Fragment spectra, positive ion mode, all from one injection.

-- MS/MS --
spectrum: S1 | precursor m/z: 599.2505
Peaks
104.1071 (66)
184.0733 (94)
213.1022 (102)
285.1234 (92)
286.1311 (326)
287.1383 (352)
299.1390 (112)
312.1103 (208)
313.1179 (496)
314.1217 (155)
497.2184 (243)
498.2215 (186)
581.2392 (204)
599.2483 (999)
Tentative composition C33H35N4O7+. (p = 0.79). Collision energy 20.
Possible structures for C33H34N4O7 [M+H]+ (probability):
  C=CC1=C(C)C(=Cc2[nH]c(C(=O)c3[nH]c(C=C4NC(=O)C(C)=C4C=C)c(C)c3CCC(=O)O)c(CCC(=O)O)c2C)NC1=O, p=37%
  not listed, p=63%
Assigned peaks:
  104.1071 C5H14NO+
  184.0733 C9H12O4+•
  213.1022 C13H13N2O+
  285.1234 C16H17N2O3+
  286.1311 C16H18N2O3+•
  287.1383 C16H19N2O3+
  299.1390 C17H19N2O3+
  312.1103 C17H16N2O4+•
  313.1179 C17H17N2O4+
  497.2184 C29H29N4O4+
  581.2392 C33H33N4O6+
  599.2483 C33H35N4O7+ (precursor)

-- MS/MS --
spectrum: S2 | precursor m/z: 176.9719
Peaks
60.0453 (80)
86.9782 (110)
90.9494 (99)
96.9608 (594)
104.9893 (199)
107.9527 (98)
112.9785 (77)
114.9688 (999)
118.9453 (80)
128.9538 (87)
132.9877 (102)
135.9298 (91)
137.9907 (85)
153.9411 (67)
Likely inorganic or metal-containing ion. (p = 0.65). Collision energy 25.

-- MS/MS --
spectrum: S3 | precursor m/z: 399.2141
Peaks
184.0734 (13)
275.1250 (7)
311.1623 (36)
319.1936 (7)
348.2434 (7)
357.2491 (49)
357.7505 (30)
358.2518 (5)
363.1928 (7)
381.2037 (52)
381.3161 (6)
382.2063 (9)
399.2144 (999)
Tentative composition C22H32NaO5+. (p = 0.68). Collision energy 20.
Assigned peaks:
  184.0734 C9H12O4+•
  275.1250 C14H20NaO4+
  311.1623 C18H24NaO3+
  381.2037 C22H30NaO4+
  399.2144 C22H32NaO5+ (precursor)

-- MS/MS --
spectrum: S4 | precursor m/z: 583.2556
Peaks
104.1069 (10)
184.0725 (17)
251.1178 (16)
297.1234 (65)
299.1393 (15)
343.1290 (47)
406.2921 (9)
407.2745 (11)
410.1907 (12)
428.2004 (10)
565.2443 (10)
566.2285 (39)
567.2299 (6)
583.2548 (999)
Tentative composition C33H35N4O6+. (p = 0.78). Collision energy 25.
Possible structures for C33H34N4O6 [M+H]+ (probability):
  C=CC1=C(C)C(=O)NC1=Cc1[nH]c(Cc2[nH]c3c(c2CCC(=O)O)C(C)C2=C(C=C)C(=O)NC2=C3)c(CCC(=O)O)c1C, p=11%
  COc1cn2c(c(Cc3c4n(cc(OC)c3=O)-c3c(ccnc3CC(C)C)C4O)c1=O)C(=O)c1ccnc(CC(C)C)c1-2 (in silico), p=8%
  not listed, p=81%
Assigned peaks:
  104.1069 C5H14NO+
  184.0725 C7H10N3O3+
  251.1178 C16H15N2O+
  297.1234 C17H17N2O3+
  299.1393 C17H19N2O3+
  343.1290 C18H19N2O5+
  407.2745 C31H35+
  410.1907 C31H24N+
  428.2004 C31H26NO+
  565.2443 C33H33N4O5+
  566.2285 C33H32N3O6+
  583.2548 C33H35N4O6+ (precursor)

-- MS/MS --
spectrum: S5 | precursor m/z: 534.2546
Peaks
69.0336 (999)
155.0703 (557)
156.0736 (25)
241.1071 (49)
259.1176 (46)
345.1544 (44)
Ion C24H40NO12+, likely [M+NH4]+ of C24H36O12; structure open. Class: Carboxylic acids and derivatives. (p = 0.84). Collision energy 20.
Possible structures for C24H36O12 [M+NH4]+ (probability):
  CC1CC(=O)OC(C)CC(=O)OC(C)CC(=O)OC(C)CC(=O)OC(C)CC(=O)OC(C)CC(=O)O1, p=41%
  not listed, p=59%
Assigned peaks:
  69.0336 C4H5O+
  155.0703 C8H11O3+
  241.1071 C12H17O5+
  259.1176 C12H19O6+
  345.1544 C16H25O8+

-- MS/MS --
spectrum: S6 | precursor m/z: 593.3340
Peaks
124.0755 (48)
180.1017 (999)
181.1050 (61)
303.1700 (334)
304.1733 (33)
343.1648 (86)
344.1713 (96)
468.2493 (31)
Tentatively Urobilinogen, CCC1=C(C)C(Cc2[nH]c(Cc3[nH]c(CC4NC(=O)C(C)=C4CC)c(C)c3CCC(=O)O)c(CCC(=O)O)c2C)NC1=O (C33H44N4O6, [M+H]+). Class: Tetrapyrroles and derivatives. (p = 0.65). Collision energy 30.
Possible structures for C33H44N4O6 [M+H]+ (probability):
  Urobilinogen, CCC1=C(C)C(Cc2[nH]c(Cc3[nH]c(CC4NC(=O)C(C)=C4CC)c(C)c3CCC(=O)O)c(CCC(=O)O)c2C)NC1=O, p=65%
  CCC1=C(C)C(Cc2[nH]c(Cc3[nH]c(CC4NC(=O)C(CC)=C4C)c(C)c3CCC(=O)O)c(CCC(=O)O)c2C)NC1=O, p=6%
  not listed, p=29%
Assigned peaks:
  124.0755 C7H10NO+
  180.1017 C10H14NO2+
  303.1700 C17H23N2O3+
  343.1648 C19H23N2O4+

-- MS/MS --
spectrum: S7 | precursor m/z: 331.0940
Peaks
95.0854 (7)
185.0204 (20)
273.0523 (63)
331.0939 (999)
Tentative composition C19H16NaO4+. (p = 0.63). Collision energy 25.
Assigned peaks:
  95.0854 C7H11+
  185.0204 C9H6NaO3+
  273.0523 C16H10NaO3+
  331.0939 C19H16NaO4+ (precursor)

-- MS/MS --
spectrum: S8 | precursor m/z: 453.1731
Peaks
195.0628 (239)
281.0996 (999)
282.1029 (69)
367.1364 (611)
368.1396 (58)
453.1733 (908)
Tentatively CC1CC(=O)OC(C)CC(=O)OC(C)CC(=O)OC(C)CC(=O)OC(C)CC(=O)O1 (C20H30O10, [M+Na]+). Class: Carboxylic acids and derivatives. (p = 0.51). Collision energy 25.
Possible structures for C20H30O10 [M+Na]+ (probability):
  CC1CC(=O)OC(C)CC(=O)OC(C)CC(=O)OC(C)CC(=O)OC(C)CC(=O)O1, p=51%
  CCC1OC(=O)C(CC)OC(=O)C(CC)OC(=O)C(CC)OC(=O)C(CC)OC1=O, p=4%
  not listed, p=45%
Assigned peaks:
  195.0628 C8H12NaO4+
  281.0996 C12H18NaO6+
  367.1364 C16H24NaO8+
  453.1733 C20H30NaO10+ (precursor)

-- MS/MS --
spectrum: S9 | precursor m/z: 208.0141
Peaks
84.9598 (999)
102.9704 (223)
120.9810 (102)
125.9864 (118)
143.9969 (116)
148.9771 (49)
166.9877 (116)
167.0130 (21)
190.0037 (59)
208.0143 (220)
Likely inorganic or metal-containing ion. (p = 0.80). Collision energy 25.

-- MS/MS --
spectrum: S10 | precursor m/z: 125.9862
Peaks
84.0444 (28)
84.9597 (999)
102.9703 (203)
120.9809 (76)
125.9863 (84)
Probably not a sample metabolite as such: calcium adduct ion, CaC3H4NO2+. (p = 0.89). Collision energy 10.

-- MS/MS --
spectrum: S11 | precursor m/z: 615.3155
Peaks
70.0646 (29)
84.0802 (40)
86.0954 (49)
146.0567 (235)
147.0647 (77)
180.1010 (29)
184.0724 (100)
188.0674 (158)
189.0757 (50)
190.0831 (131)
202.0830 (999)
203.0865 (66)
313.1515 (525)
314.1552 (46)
[M+Na]+ of C33H44N4O6, probably Urobilinogen, CCC1=C(C)C(Cc2[nH]c(Cc3[nH]c(CC4NC(=O)C(C)=C4CC)c(C)c3CCC(=O)O)c(CCC(=O)O)c2C)NC1=O. Class: Tetrapyrroles and derivatives. (p = 0.71). Collision energy 50.
Possible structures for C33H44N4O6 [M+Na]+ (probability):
  Urobilinogen, CCC1=C(C)C(Cc2[nH]c(Cc3[nH]c(CC4NC(=O)C(C)=C4CC)c(C)c3CCC(=O)O)c(CCC(=O)O)c2C)NC1=O, p=71%
  CCC1=C(C)C(Cc2[nH]c(Cc3[nH]c(CC4NC(=O)C(CC)=C4C)c(C)c3CCC(=O)O)c(CCC(=O)O)c2C)NC1=O, p=8%
  not listed, p=21%
Assigned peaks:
  84.0802 C5H10N+
  189.0757 C8H13O5+

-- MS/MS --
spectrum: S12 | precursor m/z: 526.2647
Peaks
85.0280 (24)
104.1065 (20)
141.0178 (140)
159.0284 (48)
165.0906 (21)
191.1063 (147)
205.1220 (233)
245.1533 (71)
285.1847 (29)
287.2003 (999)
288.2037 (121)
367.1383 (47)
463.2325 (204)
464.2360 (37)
Ion C26H40NO10+, likely [M+NH4]+ of C26H36O10; structure open. Class: Prenol lipids. (p = 0.87). Collision energy 30.
Assigned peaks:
  141.0178 C6H5O4+
  159.0284 C6H7O5+
  191.1063 C12H15O2+
  205.1220 C13H17O2+
  245.1533 C16H21O2+
  287.2003 C19H27O2+
  367.1383 C18H23O8+
  463.2325 C25H35O8+

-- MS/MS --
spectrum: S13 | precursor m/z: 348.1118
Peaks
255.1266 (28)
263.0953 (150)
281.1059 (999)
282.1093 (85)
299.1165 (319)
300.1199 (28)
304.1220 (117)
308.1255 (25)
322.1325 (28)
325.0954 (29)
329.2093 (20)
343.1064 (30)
Likely metal adduct ion. (p = 0.60). Collision energy 25.

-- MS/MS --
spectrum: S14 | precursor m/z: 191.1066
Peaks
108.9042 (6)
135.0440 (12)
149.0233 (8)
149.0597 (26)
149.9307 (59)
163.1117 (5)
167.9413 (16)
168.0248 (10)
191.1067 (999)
Tentative composition C12H15O2+. The call may need more than this one scan. Collision energy 10.

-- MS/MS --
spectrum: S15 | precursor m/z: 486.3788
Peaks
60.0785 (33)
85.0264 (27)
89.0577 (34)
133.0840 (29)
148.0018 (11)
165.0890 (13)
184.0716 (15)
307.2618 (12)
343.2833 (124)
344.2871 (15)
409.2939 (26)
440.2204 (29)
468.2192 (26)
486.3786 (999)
Tentative composition C27H52NO6+. The call may need more than this one scan. Collision energy 25.

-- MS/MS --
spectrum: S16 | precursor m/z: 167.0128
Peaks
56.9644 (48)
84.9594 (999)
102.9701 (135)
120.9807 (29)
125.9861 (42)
Likely inorganic or metal-containing ion. (p = 0.80). Collision energy 30.

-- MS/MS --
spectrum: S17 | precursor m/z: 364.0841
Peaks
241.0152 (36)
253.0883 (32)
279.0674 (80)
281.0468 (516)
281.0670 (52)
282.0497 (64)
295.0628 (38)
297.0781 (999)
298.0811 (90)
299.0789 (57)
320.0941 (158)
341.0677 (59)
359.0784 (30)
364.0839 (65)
Probably not a sample metabolite as such: iron adduct ion, FeC16H22NO5+. (p = 0.57). Collision energy 20.

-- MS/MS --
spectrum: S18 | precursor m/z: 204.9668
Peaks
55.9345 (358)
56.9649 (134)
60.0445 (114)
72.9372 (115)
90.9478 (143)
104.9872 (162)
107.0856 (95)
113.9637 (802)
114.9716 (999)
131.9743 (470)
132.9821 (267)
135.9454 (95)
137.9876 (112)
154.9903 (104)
Likely inorganic or metal-containing ion. (p = 0.80). Collision energy 30.

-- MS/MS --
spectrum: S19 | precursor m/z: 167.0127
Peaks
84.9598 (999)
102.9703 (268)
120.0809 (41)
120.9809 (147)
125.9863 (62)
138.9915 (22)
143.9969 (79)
Likely inorganic or metal-containing ion. (p = 0.80). Collision energy 20.

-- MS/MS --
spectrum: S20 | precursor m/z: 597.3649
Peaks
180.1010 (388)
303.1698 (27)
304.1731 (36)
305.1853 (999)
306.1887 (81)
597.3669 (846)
[M+H]+ of C33H48N4O6, probably Stercobilinogen, CCC1C(=O)NC(Cc2[nH]c(Cc3[nH]c(CC4NC(=O)C(C)C4CC)c(C)c3CCC(=O)O)c(CCC(=O)O)c2C)C1C. Class: Tetrapyrroles and derivatives. (p = 0.71). Collision energy 10.
Possible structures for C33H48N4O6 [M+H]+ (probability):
  Stercobilinogen, CCC1C(=O)NC(Cc2[nH]c(Cc3[nH]c(CC4NC(=O)C(C)C4CC)c(C)c3CCC(=O)O)c(CCC(=O)O)c2C)C1C, p=71%
  not listed, p=29%
Assigned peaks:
  180.1010 C10H14NO2+
  305.1853 C17H25N2O3+
  597.3669 C33H49N4O6+ (precursor)

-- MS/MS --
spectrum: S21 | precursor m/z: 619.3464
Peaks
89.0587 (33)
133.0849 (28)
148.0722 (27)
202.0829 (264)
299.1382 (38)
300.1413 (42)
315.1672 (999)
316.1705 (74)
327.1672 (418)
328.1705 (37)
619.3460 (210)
Tentatively Stercobilinogen, CCC1C(=O)NC(Cc2[nH]c(Cc3[nH]c(CC4NC(=O)C(C)C4CC)c(C)c3CCC(=O)O)c(CCC(=O)O)c2C)C1C (C33H48N4O6, [M+Na]+). Class: Tetrapyrroles and derivatives. Another ion of the same compound would help confirm this. (p = 0.67). Collision energy 25.
Assigned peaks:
  300.1413 C12H23NNaO6+
  619.3460 C33H48N4NaO6+ (precursor)

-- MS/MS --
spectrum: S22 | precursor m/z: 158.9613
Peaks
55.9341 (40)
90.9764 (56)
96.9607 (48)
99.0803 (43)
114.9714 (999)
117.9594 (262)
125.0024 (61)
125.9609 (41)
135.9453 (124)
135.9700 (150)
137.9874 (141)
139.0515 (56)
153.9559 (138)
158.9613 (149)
Likely inorganic or metal-containing ion. (p = 0.80). Collision energy 10.

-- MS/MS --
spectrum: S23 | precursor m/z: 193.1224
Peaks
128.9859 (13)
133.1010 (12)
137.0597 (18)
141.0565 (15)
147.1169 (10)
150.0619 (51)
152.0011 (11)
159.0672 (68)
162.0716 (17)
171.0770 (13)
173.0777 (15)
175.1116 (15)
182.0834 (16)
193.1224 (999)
Tentative composition C12H17O2+. Collision energy 10.

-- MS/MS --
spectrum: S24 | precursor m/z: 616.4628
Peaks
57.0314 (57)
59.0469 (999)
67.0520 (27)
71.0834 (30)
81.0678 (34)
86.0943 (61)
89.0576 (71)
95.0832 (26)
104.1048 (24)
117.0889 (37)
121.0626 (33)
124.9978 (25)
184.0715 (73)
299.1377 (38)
Ion formula C30H66NO11+; adduct and structure open. Much of the strong signal is not assigned to this ion. Collision energy 50.

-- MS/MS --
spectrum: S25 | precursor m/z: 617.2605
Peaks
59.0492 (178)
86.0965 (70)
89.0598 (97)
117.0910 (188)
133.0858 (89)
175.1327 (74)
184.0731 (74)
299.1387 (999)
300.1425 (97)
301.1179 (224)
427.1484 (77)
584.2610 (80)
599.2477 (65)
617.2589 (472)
Ion C33H37N4O8+, likely [M+H]+ of C33H36N4O8; structure open. Class: Tetrapyrroles and derivatives. (p = 0.88). Collision energy 25.
Possible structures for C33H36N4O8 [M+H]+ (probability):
  C=CC1=C(C)C(=Cc2[nH]c(Cc3[nH]c(C=C4NC(=O)C(C)C4=CC(=O)O)c(C)c3CCC(=O)O)c(CCC(=O)O)c2C)NC1=O (in silico), p=6%
  CC(=O)c1c(O)[nH]c(C=C2N=C(CC3=NC(=Cc4[nH]c(O)c(C(C)=O)c4C)C(C)=C3CCC(=O)O)C(CCC(=O)O)=C2C)c1C, p=5%
  C=CC1=C(C)C(=O)NC1=Cc1[nH]c(Cc2[nH]c(C=C3NC(=O)C(CC(=O)O)=C3C)c(C)c2CCC(=O)O)c(CCC(=O)O)c1C (in silico), p=3%
  not listed, p=86%
Assigned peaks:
  59.0492 C3H7O+
  86.0965 C5H12N+
  117.0910 C6H13O2+
  175.1327 C9H19O3+
  299.1387 C17H19N2O3+
  301.1179 C16H17N2O4+
  617.2589 C33H37N4O8+ (precursor)

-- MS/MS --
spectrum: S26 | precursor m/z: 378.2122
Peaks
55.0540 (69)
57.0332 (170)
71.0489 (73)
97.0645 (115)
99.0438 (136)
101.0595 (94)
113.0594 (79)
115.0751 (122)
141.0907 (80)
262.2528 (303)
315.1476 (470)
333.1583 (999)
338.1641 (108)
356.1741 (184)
Tentative composition C17H32NO8+. The call may need more than this one scan. Much of the strong signal is not assigned to this ion. Collision energy 20.

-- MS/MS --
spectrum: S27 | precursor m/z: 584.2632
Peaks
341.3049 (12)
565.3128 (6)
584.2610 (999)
Tentative composition C33H35N4O6+. What was isolated is the M+1 isotope of that ion. Collision energy 10.

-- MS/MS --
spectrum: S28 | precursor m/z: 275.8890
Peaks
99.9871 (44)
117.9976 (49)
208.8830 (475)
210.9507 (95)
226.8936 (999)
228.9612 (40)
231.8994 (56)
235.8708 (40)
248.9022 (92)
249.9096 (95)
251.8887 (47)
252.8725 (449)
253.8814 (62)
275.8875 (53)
Likely inorganic or metal-containing ion. (p = 0.80). Collision energy 25.

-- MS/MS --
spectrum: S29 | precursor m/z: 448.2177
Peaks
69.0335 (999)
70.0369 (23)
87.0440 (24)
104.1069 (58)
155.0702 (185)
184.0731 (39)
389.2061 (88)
Ion C20H34NO10+, likely [M+NH4]+ of C20H30O10; structure open. Class: Carboxylic acids and derivatives. (p = 0.72). Collision energy 25.
Assigned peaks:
  69.0335 C4H5O+
  155.0702 C8H11O3+

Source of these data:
Species named by the depositors: Homo sapiens
Dataset: Recurrent unidentified spectra of human plasma (consensus spectra)
